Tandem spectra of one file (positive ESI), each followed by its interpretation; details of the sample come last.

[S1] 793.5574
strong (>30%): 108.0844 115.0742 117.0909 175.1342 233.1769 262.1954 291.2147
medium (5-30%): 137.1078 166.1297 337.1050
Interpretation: Low-mass fragments fit 137.1078 C8H13N2+, 117.0909 C6H13O2+. RT 8.8 min.

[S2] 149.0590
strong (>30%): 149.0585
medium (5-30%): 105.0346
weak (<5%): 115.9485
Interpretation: Ion formula probably C9H9O2+. May be an in-source fragment. RT 7.6 min.

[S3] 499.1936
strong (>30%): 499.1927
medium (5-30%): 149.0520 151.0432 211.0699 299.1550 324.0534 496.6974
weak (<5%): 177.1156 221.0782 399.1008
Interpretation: Not annotated. RT 2.7 min.

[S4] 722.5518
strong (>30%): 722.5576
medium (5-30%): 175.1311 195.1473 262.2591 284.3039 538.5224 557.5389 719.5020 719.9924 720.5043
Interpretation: Ion formula probably C40H77NNaO8+. Another ion of the same compound would help confirm this. RT 9.0 min.

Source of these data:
Organism: Homo sapiens
MS platform: maXis
Preparation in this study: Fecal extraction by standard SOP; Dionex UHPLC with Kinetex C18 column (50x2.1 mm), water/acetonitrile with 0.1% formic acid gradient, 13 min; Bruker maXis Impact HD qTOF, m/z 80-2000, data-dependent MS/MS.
Sample metadata: material: feces
Data set: Danone fermentation study
